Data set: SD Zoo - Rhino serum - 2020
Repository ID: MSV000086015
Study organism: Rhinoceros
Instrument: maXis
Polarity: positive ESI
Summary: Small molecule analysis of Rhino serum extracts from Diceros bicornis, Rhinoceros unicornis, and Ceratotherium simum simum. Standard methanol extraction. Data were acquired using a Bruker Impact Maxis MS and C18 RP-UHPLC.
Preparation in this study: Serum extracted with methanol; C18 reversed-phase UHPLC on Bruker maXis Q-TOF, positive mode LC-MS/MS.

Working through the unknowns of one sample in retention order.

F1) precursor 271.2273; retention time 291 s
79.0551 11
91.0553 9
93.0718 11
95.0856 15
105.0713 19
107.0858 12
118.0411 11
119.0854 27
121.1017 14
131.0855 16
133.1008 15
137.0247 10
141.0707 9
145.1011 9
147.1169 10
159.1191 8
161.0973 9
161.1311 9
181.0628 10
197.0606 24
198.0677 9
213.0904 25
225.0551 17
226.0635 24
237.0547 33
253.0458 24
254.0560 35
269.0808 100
Tentative composition C16H31O3+. This ion alone may not settle the call. Some main peaks are unassigned, so the spectrum may be mixed.

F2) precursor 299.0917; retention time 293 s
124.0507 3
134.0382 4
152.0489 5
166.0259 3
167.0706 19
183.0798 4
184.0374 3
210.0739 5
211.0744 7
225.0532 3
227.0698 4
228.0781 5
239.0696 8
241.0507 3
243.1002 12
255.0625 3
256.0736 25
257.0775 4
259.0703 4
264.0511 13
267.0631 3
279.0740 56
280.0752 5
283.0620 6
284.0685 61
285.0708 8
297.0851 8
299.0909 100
Likely formula C17H14O5 ([M+H]+, ion C17H15O5+).

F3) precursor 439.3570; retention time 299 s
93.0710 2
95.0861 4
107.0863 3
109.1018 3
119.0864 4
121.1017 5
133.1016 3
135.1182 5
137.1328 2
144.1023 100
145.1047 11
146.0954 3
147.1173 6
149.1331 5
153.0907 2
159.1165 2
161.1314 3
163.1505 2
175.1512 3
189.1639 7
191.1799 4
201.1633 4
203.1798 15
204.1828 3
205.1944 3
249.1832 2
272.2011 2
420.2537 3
Tentative composition C30H47O2+. Some main peaks are unassigned, so the spectrum may be mixed.

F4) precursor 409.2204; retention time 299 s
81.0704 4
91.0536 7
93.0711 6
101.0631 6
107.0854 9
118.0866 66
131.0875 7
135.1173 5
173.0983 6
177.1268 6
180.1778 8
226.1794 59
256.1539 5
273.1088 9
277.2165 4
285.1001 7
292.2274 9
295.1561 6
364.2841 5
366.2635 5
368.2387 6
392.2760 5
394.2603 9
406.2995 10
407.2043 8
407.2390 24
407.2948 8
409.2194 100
Low-mass fragments fit 135.1173 C10H15+, 118.0866 C5H12NO2+, 107.0854 C8H11+, 81.0704 C6H9+. No formula scored well. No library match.

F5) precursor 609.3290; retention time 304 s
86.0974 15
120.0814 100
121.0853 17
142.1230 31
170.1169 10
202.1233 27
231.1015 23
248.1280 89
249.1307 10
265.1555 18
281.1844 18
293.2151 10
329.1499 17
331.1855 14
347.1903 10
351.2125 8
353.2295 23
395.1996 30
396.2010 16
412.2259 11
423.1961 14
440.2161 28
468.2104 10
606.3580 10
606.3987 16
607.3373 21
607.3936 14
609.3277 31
Low-mass fragments fit 142.1230 C8H16NO+, 120.0814 C8H10N+. No formula scored well. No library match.

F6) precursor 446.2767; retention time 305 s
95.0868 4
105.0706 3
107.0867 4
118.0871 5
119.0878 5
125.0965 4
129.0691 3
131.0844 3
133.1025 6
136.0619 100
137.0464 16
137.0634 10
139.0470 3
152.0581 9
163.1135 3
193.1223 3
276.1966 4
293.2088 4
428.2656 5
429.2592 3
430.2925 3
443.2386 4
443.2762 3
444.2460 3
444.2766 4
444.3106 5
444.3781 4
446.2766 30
Low-mass fragments fit 137.0464 C5H5N4O+, 136.0619 C5H6N5+, 118.0871 C5H12NO2+. Ranked ion formulas (unconfirmed): C23H36N5O4+ 0.22. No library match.

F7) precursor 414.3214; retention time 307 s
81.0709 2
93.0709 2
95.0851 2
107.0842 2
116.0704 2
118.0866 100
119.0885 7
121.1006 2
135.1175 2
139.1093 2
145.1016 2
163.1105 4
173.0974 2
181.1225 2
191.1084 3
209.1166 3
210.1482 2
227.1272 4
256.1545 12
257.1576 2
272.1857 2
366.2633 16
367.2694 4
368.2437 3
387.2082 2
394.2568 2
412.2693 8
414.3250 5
Likely formula C23H43NO5 ([M+H]+, ion C23H44NO5+).
Candidates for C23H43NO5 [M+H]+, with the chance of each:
18-[[(1S)-1-carboxybutyl]amino]-18-oxooctadecanoic acid, CCCC(NC(=O)CCCCCCCCCCCCCCCCC(=O)O)C(=O)O: 0.05
CC(C)C(NC(=O)CCCCCCCCCCCCCCCCC(=O)O)C(=O)O (in silico): 0.05
other: 0.90
Peak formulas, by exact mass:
414.3250 C23H44NO5+ (precursor)
256.1545 C13H22NO4+ loss of C10H22O
118.0866 C5H12NO2+

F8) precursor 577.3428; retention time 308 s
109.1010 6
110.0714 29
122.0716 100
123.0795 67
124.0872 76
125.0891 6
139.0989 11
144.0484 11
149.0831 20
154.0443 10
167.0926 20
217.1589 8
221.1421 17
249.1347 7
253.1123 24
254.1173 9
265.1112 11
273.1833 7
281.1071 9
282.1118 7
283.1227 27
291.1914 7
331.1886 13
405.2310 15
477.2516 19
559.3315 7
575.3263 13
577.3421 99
Low-mass fragments fit 149.0831 C7H9N4+, 124.0872 C6H10N3+, 122.0716 C6H8N3+, 110.0714 C5H8N3+. No formula scored well. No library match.
